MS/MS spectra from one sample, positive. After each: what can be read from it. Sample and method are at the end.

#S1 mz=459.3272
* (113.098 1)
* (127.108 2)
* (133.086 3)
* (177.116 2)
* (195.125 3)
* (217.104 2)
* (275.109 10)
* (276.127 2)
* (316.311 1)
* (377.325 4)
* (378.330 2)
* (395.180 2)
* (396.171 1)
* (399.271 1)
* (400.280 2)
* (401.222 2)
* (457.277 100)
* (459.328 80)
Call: Ion formula probably C23H48NaO7+. Another ion of the same compound would help confirm this. Retention 6.3 min.

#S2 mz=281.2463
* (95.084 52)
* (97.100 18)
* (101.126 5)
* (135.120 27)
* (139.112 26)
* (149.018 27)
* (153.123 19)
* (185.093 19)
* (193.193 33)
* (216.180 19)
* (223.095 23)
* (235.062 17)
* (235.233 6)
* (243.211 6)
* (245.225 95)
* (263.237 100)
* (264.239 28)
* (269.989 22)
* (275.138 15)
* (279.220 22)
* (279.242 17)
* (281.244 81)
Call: Candidate ion formulas, none certain: C18H33O2+ 0.89. If right, neutral C18H32O2, [M+H]+. If C18H33O2+: assigned ions: 263.237 C18H31O+, 245.225 C18H29+, 139.112 C9H15O+, 95.084 C7H11+. Losses from the precursor: H2O to 263.237, 2 H2O to 245.225. Retention 6.3 min.

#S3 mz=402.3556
* (106.036 2)
* (123.015 2)
* (141.015 2)
* (145.064 1)
* (146.073 2)
* (163.066 2)
* (170.017 1)
* (171.136 2)
* (175.113 1)
* (175.154 1)
* (177.107 1)
* (179.140 2)
* (183.175 3)
* (184.178 4)
* (187.021 2)
* (201.182 3)
* (205.038 1)
* (205.077 2)
* (215.014 2)
* (219.201 1)
* (225.074 2)
* (237.217 1)
* (241.103 2)
* (243.085 3)
* (273.085 1)
* (281.246 9)
* (283.262 100) [C18H35O2+]
* (284.267 21)
* (297.299 2)
* (325.260 1)
* (329.170 2)
* (345.231 1)
* (351.222 1)
* (399.145 1)
* (400.344 11)
* (402.356 89) [C23H48NO4+ precursor]
Call: [M]+ of C23H48NO4; a weak lead is 2-hexadecanoyloxyethyl-bis(2-hydroxyethyl)-methylazanium, CCCCCCCCCCCCCCCC(=O)OCC[N+](C)(CCO)CCO or something close to it. This scan alone may not settle the call. Retention 6.3 min.
Possible structures (probability): 2-hexadecanoyloxyethyl-bis(2-hydroxyethyl)-methylazanium, CCCCCCCCCCCCCCCC(=O)OCC[N+](C)(CCO)CCO as [M]+ 0.64 | 2-[2-[2-(methylamino)ethoxy]ethoxy]ethyl hexadecanoate, CCCCCCCCCCCCCCCC(=O)OCCOCCOCCNC as [M+H]+ 0.03 | other 0.33

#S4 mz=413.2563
* (87.042 6)
* (99.118 5) [C7H15+]
* (123.045 4) [C7H7O2+]
* (123.083 3)
* (125.060 6) [C7H9O2+]
* (133.083 3)
* (135.076 3)
* (141.081 2)
* (143.110 4)
* (151.096 45) [C6H15O4+]
* (177.107 6)
* (193.127 5)
* (197.125 7)
* (207.123 3)
* (209.154 6) [C13H21O2+]
* (219.208 3)
* (225.146 4)
* (231.056 4)
* (235.120 6)
* (247.205 4)
* (271.249 5)
* (274.186 6)
* (293.247 4)
* (310.302 3)
* (312.280 3)
* (317.303 3)
* (333.297 100) [C19H41O4+]
* (334.304 25)
* (335.300 5)
* (337.276 4)
* (360.253 5)
* (379.326 4)
* (393.223 2)
* (395.257 3)
* (411.270 4)
* (411.299 4)
Call: Likely formula C19H40O7S ([M+H]+, ion C19H41O7S+). This scan alone may not settle the call. Retention 6.3 min.
Possible structures for C19H40O7S [M+H]+ (probability): 2-[2-(2-tridecoxyethoxy)ethoxy]ethyl hydrogen sulfate, CCCCCCCCCCCCCOCCOCCOCCOS(=O)(=O)O 0.27 | other 0.73

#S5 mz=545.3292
* (83.084 1) [C6H11+]
* (149.056 1)
* (171.117 1) [C13H15+]
* (174.094 1)
* (194.089 1)
* (228.211 1)
* (242.285 1)
* (251.172 1)
* (263.204 1)
* (277.259 1)
* (279.191 1) [C15H28NaO3+]
* (283.169 1)
* (287.142 1)
* (301.137 1)
* (305.178 1)
* (317.174 1)
* (319.120 1)
* (328.293 1)
* (329.206 1)
* (337.264 1)
* (357.198 1)
* (363.162 10)
* (364.163 2)
* (387.251 1) [C24H35O4+]
* (424.282 1)
* (431.273 1)
* (467.296 1) [C24H44NaO7+]
* (487.322 4)
* (488.341 2)
* (513.297 1)
* (529.394 1)
* (539.285 1)
* (542.370 1)
* (542.429 3)
* (543.321 1)
* (545.330 100) [C26H50NaO10+ precursor]
Call: [M+Na]+ of C26H50O10; a weak lead is polysorbate 20, CCCCCCCCCCCC(=O)OCCOCC(OCCO)C1OCC(OCCO)C1OCCO or something close to it. This scan alone may not settle the call. Retention 6.3 min.
Possible structures for C26H50O10 [M+Na]+ (probability): polysorbate 20, CCCCCCCCCCCC(=O)OCCOCC(OCCO)C1OCC(OCCO)C1OCCO 0.66 | other 0.34

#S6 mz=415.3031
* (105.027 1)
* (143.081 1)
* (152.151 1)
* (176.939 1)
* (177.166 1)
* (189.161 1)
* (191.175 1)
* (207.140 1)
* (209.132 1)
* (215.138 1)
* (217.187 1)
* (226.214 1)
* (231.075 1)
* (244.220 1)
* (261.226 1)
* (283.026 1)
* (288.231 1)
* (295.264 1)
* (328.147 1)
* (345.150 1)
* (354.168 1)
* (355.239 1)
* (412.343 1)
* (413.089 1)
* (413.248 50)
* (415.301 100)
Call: Ion formula probably C21H44NaO6+. Another ion of the same compound would help confirm this. Retention 6.3 min.

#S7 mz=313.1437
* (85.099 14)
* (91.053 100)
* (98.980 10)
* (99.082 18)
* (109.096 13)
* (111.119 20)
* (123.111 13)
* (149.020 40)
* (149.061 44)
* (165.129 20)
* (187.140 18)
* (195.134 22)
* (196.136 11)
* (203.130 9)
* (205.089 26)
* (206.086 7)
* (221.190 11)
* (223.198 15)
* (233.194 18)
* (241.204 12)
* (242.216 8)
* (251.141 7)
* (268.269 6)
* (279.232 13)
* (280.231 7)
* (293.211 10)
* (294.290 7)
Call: Ion formula probably C19H21O4+. Much of the strong signal is not assigned to this ion. Retention 6.3 min.

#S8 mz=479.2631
* (89.058 9) [C4H9O2+]
* (97.099 4)
* (107.050 2)
* (117.094 3)
* (125.093 4)
* (133.083 26)
* (134.084 3)
* (153.090 3)
* (155.180 3)
* (177.113 13) [C8H17O4+]
* (199.205 6) [C13H27O+]
* (211.150 2)
* (212.079 3)
* (212.128 3)
* (219.124 4) [C10H19O5+]
* (223.169 4)
* (227.200 4)
* (242.276 2)
* (243.223 3)
* (283.175 5) [C12H27O7+]
* (283.268 2)
* (287.252 5)
* (288.256 3)
* (299.240 2)
* (313.181 3)
* (317.168 2)
* (327.209 14)
* (340.214 3)
* (399.307 100) [C21H44NaO5+]
* (400.308 31)
* (401.307 7)
* (414.351 2)
* (425.308 3)
* (459.334 3)
* (477.285 4)
* (479.256 4)
Call: Ion formula probably C21H44NaO8S+. Class: Organic sulfuric acids and derivatives. Retention 6.3 min.
Possible structures for C21H44O8S [M+Na]+ (probability): CCCCCCCCCCCCCOCCOCCOCCOCCOS(=O)(=O)O 0.38 | other 0.62

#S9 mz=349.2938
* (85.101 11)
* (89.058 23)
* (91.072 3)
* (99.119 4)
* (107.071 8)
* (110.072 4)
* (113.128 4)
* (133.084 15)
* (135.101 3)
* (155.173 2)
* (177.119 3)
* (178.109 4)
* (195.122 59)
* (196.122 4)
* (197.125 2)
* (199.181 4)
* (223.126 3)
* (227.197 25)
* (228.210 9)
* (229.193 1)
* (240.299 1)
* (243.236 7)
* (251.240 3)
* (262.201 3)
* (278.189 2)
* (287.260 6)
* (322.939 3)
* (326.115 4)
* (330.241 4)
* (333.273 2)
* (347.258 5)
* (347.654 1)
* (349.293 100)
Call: Ion formula probably C19H41O5+. Retention 6.3 min.

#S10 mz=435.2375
* (94.941 3)
* (97.099 4)
* (98.981 5)
* (116.076 3)
* (129.110 4)
* (145.100 3)
* (178.046 3)
* (197.066 3)
* (223.097 3)
* (227.197 2)
* (245.153 3)
* (247.207 3)
* (267.133 2)
* (271.190 4) [C13H28NaO4+]
* (274.134 1)
* (287.152 3)
* (289.141 4)
* (292.221 2)
* (335.254 4)
* (355.280 100) [C19H40NaO4+]
* (356.281 24)
* (357.290 5)
* (358.189 1)
* (367.060 2)
* (371.233 3)
* (373.241 5)
* (397.690 1)
* (399.316 3)
* (419.289 2)
* (433.340 3)
Call: [M+Na]+ of C19H40O7S; a weak lead is 2-[2-(2-tridecoxyethoxy)ethoxy]ethyl hydrogen sulfate, CCCCCCCCCCCCCOCCOCCOCCOS(=O)(=O)O or something close to it. This scan alone may not settle the call. Retention 6.3 min.
Possible structures for C19H40O7S [M+Na]+ (probability): 2-[2-(2-tridecoxyethoxy)ethoxy]ethyl hydrogen sulfate, CCCCCCCCCCCCCOCCOCCOCCOS(=O)(=O)O 0.66 | other 0.34

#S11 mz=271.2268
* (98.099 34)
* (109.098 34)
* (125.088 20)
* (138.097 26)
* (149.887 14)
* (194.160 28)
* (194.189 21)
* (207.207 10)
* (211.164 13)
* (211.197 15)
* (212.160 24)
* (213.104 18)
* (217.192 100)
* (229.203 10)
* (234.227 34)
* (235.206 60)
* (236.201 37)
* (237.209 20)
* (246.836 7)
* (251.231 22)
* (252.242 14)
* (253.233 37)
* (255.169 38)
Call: Ion formula probably C16H31O3+. Much of the strong signal is not assigned to this ion. Retention 6.2 min.

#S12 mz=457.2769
* (133.086 1) [C6H13O3+]
* (135.091 1)
* (141.057 1)
* (164.154 1)
* (195.126 1)
* (229.202 1)
* (257.099 1) [C10H18NaO6+]
* (275.109 8) [C10H20NaO7+]
* (276.116 2)
* (281.255 1)
* (377.325 6)
* (378.335 1)
* (399.268 2) [C20H40NaO6+]
* (401.230 1)
* (437.353 1)
* (438.351 1)
* (457.276 100) [C22H42NaO8+ precursor]
Call: Likely formula C22H42O8 ([M+Na]+, ion C22H42NaO8+). This scan alone may not settle the call. Retention 6.3 min.
Possible structures for C22H42O8 [M+Na]+ (probability): CCCCCCCCCCCC(=O)OCC(O)C1OCC(OCCO)C1OCCO 0.35 | other 0.65

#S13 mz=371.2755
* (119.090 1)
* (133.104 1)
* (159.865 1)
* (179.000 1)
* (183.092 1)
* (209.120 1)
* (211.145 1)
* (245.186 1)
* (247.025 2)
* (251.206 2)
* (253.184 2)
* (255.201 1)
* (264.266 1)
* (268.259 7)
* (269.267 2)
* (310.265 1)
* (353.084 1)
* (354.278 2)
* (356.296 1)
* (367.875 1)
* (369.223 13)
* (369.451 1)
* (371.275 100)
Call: Ion formula probably C19H40NaO5+. Another ion of the same compound would help confirm this. Retention 6.3 min.

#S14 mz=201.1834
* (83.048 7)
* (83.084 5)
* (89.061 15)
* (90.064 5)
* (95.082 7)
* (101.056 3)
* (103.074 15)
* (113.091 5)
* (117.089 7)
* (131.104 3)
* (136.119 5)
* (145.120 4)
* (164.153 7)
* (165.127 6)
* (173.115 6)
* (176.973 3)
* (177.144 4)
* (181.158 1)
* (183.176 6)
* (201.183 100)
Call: Ion formula C12H25O2+; adduct and structure open. This scan alone may not settle the call. Retention 6.3 min.

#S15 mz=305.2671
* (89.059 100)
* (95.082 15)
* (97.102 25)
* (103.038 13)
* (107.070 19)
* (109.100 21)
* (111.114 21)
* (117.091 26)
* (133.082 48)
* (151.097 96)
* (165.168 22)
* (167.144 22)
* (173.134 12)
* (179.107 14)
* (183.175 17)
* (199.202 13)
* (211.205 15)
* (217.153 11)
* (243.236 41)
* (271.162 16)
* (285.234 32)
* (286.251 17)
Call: Small ions: 107.070 C4H11O3+, 103.038 C4H7O3+, 97.102 C7H13+, 89.059 C4H9O2+. Possible markers: 89.059 (polyethylene glycol unit). Retention 6.3 min.

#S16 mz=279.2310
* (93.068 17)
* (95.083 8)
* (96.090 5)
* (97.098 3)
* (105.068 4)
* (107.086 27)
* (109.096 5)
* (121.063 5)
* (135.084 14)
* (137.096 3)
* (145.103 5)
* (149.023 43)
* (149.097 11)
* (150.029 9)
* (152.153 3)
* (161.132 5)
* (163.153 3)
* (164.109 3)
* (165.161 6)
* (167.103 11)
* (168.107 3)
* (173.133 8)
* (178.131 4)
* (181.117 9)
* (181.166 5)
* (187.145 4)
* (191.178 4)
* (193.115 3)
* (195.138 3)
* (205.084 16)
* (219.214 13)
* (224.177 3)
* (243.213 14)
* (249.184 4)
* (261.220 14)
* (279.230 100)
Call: Ion formula C18H31O2+; adduct and structure open. Retention 6.4 min.

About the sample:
Species: Homo sapiens
Mass spectrometer: maXis
Preparation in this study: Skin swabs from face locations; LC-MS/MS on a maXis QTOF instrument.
Sample metadata: material: facial skin swab; time: day 1, 0 hours after first use; treatment: Colgate facial cleanser
Data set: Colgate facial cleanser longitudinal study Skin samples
Keywords: Facial cleanser, skin, temporal
